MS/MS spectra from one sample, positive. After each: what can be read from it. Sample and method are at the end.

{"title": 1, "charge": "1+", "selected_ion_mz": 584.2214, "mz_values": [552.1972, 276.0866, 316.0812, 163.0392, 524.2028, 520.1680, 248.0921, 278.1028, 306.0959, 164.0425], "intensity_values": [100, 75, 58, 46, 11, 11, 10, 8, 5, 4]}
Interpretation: Formula: undetermined. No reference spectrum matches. Retention 2.7 min.

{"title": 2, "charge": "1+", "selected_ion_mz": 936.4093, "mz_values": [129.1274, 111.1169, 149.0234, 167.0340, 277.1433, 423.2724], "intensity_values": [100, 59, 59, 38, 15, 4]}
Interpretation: Fragments with one fitting formula: 129.1274 C8H17O+, 111.1169 C8H15+. Formula: undetermined. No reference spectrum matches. Retention 3.9 min.

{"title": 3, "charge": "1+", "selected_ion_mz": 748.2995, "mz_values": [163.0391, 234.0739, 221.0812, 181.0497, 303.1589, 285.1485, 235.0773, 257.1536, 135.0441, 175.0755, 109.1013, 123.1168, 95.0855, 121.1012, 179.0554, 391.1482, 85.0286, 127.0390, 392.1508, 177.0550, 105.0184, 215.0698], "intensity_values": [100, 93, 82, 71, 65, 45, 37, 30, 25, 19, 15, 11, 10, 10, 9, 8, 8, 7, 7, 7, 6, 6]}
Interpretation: Fragments with one fitting formula: 127.0390 C6H7O3+, 123.1168 C9H15+, 121.1012 C9H13+, 109.1013 C8H13+, 105.0184 C3H5O4+, 95.0855 C7H11+, 85.0286 C4H5O2+. Formula: undetermined. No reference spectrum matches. Retention 2.7 min.

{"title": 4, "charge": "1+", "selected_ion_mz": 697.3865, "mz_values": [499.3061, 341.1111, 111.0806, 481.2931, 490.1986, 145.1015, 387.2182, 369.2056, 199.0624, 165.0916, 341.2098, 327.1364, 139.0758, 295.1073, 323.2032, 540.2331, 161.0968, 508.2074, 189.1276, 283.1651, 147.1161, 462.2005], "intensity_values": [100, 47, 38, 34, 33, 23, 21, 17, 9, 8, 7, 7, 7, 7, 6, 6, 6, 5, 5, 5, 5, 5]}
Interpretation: Fragments with one fitting formula: 165.0916 C10H13O2+, 145.1015 C11H13+, 139.0758 C8H11O2+, 111.0806 C7H11O+. Formula: undetermined. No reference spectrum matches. Retention 3.0 min.

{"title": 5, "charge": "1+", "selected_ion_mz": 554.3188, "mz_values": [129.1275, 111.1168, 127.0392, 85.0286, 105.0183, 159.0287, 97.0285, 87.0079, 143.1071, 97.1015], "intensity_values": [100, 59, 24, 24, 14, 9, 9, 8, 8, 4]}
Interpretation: Fragments with one fitting formula: 143.1071 C8H15O2+, 129.1275 C8H17O+, 127.0392 C6H7O3+, 111.1168 C8H15+, 105.0183 C3H5O4+, 97.0285 C5H5O2+, 87.0079 C3H3O3+, 85.0286 C4H5O2+. Ranked ion formulas (unconfirmed): C25H48NO12+, score 0.48. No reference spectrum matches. Retention 4.0 min.

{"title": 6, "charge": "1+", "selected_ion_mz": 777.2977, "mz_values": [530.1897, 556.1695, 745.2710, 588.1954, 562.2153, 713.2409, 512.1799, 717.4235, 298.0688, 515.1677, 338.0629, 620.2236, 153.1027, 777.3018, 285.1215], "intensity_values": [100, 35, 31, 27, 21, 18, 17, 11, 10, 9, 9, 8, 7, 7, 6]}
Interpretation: Mass differences fit CH4O to 745.2710. Fragments with one fitting formula: 153.1027 C8H13N2O+. Formula: undetermined. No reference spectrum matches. Retention 3.1 min.

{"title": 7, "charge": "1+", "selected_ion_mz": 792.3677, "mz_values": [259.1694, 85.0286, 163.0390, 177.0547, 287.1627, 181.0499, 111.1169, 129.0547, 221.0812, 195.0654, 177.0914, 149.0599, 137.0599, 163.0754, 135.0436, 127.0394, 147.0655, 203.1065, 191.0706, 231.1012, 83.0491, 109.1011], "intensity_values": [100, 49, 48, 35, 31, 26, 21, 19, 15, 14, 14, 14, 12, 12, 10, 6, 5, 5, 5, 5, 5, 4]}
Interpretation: Fragments with one fitting formula: 147.0655 C6H11O4+, 129.0547 C6H9O3+, 127.0394 C6H7O3+, 111.1169 C8H15+, 85.0286 C4H5O2+. Formula: undetermined. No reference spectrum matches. Retention 3.0 min.

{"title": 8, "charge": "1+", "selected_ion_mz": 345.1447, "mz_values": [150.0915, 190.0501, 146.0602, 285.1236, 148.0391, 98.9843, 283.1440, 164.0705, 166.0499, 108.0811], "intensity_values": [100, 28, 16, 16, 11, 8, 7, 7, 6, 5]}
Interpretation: Likely formula C18H20N2O5 ([M+H]+, ion C18H21N2O5+). Retention 3.3 min.
Assigned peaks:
  108.0811: C7H10N+
  146.0602: C9H8NO+
  148.0391: C8H6NO2+
  150.0915: C9H12NO+
  164.0705: C9H10NO2+
  166.0499: C8H8NO3+
  190.0501: C10H8NO3+
  283.1440: C17H19N2O2+ (loss of CH2O3)
  285.1236: C16H17N2O3+ (loss of C2H4O2)

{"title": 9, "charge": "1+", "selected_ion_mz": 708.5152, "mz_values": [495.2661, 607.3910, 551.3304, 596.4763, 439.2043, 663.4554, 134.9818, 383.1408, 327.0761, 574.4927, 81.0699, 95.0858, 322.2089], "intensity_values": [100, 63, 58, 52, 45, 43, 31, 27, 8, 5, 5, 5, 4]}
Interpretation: Mass differences fit C2H7N to 663.4554. Fragments with one fitting formula: 81.0699 C6H9+. Formula: undetermined. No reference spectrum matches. Retention 7.7 min.

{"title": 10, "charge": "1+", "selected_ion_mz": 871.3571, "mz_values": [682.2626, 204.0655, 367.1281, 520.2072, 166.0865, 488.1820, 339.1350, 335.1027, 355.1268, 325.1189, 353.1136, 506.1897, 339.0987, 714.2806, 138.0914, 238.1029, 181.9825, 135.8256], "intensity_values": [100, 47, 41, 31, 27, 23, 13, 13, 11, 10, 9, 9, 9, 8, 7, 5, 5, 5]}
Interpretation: Fragments with one fitting formula: 166.0865 C9H12NO2+, 138.0914 C8H12NO+. Formula: undetermined. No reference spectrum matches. Retention 2.7 min.

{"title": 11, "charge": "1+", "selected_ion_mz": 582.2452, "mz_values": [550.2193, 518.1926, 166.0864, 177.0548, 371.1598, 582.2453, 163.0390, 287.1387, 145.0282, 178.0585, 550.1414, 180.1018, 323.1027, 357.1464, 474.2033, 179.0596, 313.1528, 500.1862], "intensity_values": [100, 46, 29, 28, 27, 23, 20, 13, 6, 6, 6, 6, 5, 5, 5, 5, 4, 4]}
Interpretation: Mass differences fit CH4O to 550.2193. Ranked ion formulas (unconfirmed): C30H36N3O9+, score 0.24. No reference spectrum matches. Retention 3.2 min.

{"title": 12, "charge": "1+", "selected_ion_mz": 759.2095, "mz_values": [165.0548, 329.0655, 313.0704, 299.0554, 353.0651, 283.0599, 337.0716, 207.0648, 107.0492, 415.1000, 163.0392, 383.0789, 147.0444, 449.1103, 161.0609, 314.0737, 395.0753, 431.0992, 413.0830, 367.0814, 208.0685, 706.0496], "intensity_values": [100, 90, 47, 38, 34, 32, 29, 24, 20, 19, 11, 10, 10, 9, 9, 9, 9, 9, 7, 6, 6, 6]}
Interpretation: Fragments with one fitting formula: 107.0492 C7H7O+. Ranked ion formulas (unconfirmed): C34H40NaO18+, score 0.16. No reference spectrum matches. Retention 2.6 min.

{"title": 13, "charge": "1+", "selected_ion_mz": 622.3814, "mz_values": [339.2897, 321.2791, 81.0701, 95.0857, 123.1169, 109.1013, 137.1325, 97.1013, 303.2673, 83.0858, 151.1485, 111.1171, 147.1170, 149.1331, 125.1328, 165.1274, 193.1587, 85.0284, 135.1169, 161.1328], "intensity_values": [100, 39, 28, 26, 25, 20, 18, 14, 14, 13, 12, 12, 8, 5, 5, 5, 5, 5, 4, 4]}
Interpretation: Fragments with one fitting formula: 165.1274 C11H17O+, 151.1485 C11H19+, 149.1331 C11H17+, 147.1170 C11H15+, 137.1325 C10H17+, 125.1328 C9H17+, 123.1169 C9H15+, 111.1171 C8H15+, 109.1013 C8H13+, 97.1013 C7H13+, 95.0857 C7H11+, 83.0858 C6H11+, 81.0701 C6H9+. Ranked ion formulas (unconfirmed): C30H56NO12+, score 0.47. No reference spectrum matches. Retention 4.2 min.

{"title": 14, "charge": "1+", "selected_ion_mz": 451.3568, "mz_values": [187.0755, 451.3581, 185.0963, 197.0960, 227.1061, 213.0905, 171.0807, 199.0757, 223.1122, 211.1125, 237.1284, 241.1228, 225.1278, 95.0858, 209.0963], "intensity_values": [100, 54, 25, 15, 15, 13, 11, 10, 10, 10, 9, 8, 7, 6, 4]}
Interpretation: [M+H]+ of C31H46O2; a weak lead is Phylloquinone, CC(=CCC1=C(C)C(=O)c2ccccc2C1=O)CCCC(C)CCCC(C)CCCC(C)C or something close to it. Class: Prenol lipids. Retention 6.9 min.
Assigned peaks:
  95.0858: C7H11+
  171.0807: C12H11O+
  185.0963: C13H13O+
  187.0755: C12H11O2+
  197.0960: C14H13O+
  199.0757: C13H11O2+
  209.0963: C15H13O+
  211.1125: C15H15O+
  213.0905: C14H13O2+
  223.1122: C16H15O+
  225.1278: C16H17O+
  227.1061: C15H15O2+
  237.1284: C17H17O+
  241.1228: C16H17O2+
  451.3581: C31H47O2+ precursor
Possible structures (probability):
  Phylloquinone, CC(=CCC1=C(C)C(=O)c2ccccc2C1=O)CCCC(C)CCCC(C)CCCC(C)C as [M+H]+ (47%)
  Cc1c2c(c3ccccc3c1O)OC(C)(CCCC(C)CCCC(C)CCCC(C)C)C=C2 as [M+H]+ (12%)
  2-Hydroxy-vitamin K, CC(=CCC1C(=O)c2ccccc2C(=O)C1(C)O)CCCC(C)CCCC(C)CCCC(C)C as [M+H-H2O]+ (4%)
  3-hydroxy-2-methyl-3-phytyl-2,3-dihydro-1,4-naphthoquinone, CC(=CCC1(O)C(=O)c2ccccc2C(=O)C1C)CCCC(C)CCCC(C)CCCC(C)C as [M+H-H2O]+ (3%)
  not listed (34%)

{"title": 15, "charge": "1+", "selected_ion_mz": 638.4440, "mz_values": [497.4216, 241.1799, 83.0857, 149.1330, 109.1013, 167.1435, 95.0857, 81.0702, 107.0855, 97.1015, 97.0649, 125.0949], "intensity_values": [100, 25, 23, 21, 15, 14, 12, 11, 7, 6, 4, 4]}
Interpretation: Fragments with one fitting formula: 167.1435 C11H19O+, 149.1330 C11H17+, 109.1013 C8H13+, 107.0855 C8H11+, 97.1015 C7H13+, 95.0857 C7H11+, 83.0857 C6H11+, 81.0702 C6H9+. Ranked ion formulas (unconfirmed): C39H60NO6+, score 0.08. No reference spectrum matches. Retention 5.6 min.

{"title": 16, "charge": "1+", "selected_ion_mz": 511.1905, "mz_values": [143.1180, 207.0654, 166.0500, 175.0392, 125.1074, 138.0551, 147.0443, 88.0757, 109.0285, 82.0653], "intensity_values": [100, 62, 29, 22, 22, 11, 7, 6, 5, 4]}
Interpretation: Fragments with one fitting formula: 143.1180 C7H15N2O+, 138.0551 C7H8NO2+, 125.1074 C7H13N2+, 109.0285 C6H5O2+, 88.0757 C4H10NO+. Ranked ion formulas (unconfirmed): C27H31N2O6S+, score 0.47. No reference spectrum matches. Retention 2.7 min.

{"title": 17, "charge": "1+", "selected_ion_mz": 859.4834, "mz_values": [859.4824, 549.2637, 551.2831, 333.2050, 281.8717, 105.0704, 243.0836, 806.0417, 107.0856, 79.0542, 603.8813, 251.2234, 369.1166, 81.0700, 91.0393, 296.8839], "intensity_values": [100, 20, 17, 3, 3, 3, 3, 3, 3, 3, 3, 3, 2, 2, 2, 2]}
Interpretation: Fragments with one fitting formula: 107.0856 C8H11+, 105.0704 C8H9+, 91.0393 C3H7O3+, 81.0700 C6H9+, 79.0542 C6H7+. Formula: undetermined. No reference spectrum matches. Retention 5.2 min.

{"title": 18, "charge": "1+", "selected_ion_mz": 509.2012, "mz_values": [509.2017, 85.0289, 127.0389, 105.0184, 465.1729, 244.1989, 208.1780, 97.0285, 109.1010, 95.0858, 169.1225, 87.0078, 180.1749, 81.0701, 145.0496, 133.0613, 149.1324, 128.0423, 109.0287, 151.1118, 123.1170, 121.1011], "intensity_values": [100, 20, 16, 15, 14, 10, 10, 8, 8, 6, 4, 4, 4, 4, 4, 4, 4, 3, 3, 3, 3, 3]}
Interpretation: Fragments with one fitting formula: 169.1225 C10H17O2+, 151.1118 C10H15O+, 149.1324 C11H17+, 145.0496 C6H9O4+, 127.0389 C6H7O3+, 123.1170 C9H15+, 121.1011 C9H13+, 109.1010 C8H13+, 109.0287 C6H5O2+, 105.0184 C3H5O4+, 97.0285 C5H5O2+, 95.0858 C7H11+, 87.0078 C3H3O3+, 85.0289 C4H5O2+, 81.0701 C6H9+. Formula: undetermined. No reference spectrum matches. Retention 3.3 min.

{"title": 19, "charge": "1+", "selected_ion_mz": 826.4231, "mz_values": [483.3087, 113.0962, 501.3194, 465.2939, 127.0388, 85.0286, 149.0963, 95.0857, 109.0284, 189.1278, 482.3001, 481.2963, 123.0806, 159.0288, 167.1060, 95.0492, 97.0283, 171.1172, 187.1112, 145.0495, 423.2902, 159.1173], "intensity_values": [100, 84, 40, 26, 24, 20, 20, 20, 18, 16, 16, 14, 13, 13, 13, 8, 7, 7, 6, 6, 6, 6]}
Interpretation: Composition C41H64NO16+; not identified further. Class: Steroids and steroid derivatives. Retention 3.8 min.
Assigned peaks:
  85.0286: C4H5O2+
  95.0492: C6H7O+
  95.0857: C7H11+
  97.0283: C5H5O2+
  109.0284: C6H5O2+
  113.0962: C7H13O+
  123.0806: C8H11O+
  127.0388: C6H7O3+
  145.0495: C6H9O4+
  149.0963: C10H13O+
  159.0288: C6H7O5+
  159.1173: C12H15+
  167.1060: C10H15O2+
  171.1172: C13H15+
  187.1112: C13H15O+
  189.1278: C13H17O+
  423.2902: C28H39O3+
  481.2963: C30H41O5+

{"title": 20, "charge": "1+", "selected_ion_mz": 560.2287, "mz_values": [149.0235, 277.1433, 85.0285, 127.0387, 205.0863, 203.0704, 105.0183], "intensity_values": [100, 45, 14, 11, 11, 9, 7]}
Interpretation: Ranked ion formulas (unconfirmed): C32H34NO8+, score 0.68. Assuming C32H34NO8+: assigned ions: 277.1433 C16H21O4+, 205.0863 C12H13O3+, 203.0704 C12H11O3+, 149.0235 C8H5O3+, 127.0387 C6H7O3+, 105.0183 C3H5O4+, 85.0285 C4H5O2+. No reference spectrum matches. Retention 3.8 min.

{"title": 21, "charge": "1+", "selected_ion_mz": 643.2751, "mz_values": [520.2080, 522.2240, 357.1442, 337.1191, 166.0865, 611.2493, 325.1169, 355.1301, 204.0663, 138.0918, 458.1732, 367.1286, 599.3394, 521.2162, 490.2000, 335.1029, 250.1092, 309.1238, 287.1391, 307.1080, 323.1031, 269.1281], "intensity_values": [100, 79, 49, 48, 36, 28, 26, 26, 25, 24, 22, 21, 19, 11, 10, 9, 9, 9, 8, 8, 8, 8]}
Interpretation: Likely formula C35H38N4O8 ([M+H]+, ion C35H39N4O8+). This scan alone may not settle the call. Retention 3.6 min.
Assigned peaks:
  138.0918: C8H12NO+
  166.0865: C9H12NO2+
  204.0663: C11H10NO3+
  269.1281: C16H17N2O2+
  287.1391: C16H19N2O3+
  307.1080: C18H15N2O3+
  309.1238: C18H17N2O3+
  323.1031: C18H15N2O4+
  325.1169: C15H19NO7+•
  335.1029: C19H15N2O4+
  337.1191: C19H17N2O4+
  355.1301: C19H19N2O5+
  357.1442: C19H21N2O5+
  367.1286: C20H19N2O5+
  458.1732: C28H26O6+•
  520.2080: C28H30N3O7+
  522.2240: C28H32N3O7+
  611.2493: C34H35N4O7+ (loss of CH4O)
Possible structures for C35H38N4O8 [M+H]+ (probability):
  Ep-PxB-6, C=CC1=C(C)C(=Cc2[nH]c(C3c4[nH]c(Cc5[nH]c(C=O)c(C)c5CCO)c(C)c4C(=O)C3C(=O)OC)c(CCC(=O)O)c2C)NC1=O (15%)
  not listed (85%)

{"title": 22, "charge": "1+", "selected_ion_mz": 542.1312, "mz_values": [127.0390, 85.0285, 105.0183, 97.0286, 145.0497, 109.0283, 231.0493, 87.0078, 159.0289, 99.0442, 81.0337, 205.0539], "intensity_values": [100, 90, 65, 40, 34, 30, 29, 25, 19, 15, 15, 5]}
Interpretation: Fragments with one fitting formula: 159.0289 C6H7O5+, 145.0497 C6H9O4+, 127.0390 C6H7O3+, 109.0283 C6H5O2+, 105.0183 C3H5O4+, 99.0442 C5H7O2+, 97.0286 C5H5O2+, 87.0078 C3H3O3+, 85.0285 C4H5O2+, 81.0337 C5H5O+. Ranked ion formulas (unconfirmed): C26H24NO12+, score 0.19. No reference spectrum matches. Retention 3.6 min.

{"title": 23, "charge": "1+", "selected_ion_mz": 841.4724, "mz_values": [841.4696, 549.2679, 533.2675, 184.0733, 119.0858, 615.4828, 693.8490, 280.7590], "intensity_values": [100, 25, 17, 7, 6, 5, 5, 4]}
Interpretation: Likely formula C45H70O13 ([M+Na]+, ion C45H70NaO13+). This ion alone may not settle the call. Retention 5.4 min.
Assigned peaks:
  119.0858: C9H11+
  184.0733: C9H12O4+•
  841.4696: C45H70NaO13+ precursor

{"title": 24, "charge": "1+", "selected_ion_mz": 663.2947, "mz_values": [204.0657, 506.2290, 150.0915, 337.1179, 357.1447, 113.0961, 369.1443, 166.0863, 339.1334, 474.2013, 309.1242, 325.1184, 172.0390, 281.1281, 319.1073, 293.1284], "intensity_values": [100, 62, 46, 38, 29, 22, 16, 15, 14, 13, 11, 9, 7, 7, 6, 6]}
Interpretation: Tentative composition C35H41N4O9+. What was isolated is the M+2 isotope of that ion. Retention 3.5 min.

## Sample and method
Organism or sample type: Cucumis melo
Mass spectrometer: Q Exactive
Treatment: Pseudomonas 1606 and 3610 together
Material: leaf 5
Title: bacterized plants
Tags: Bacterized plants
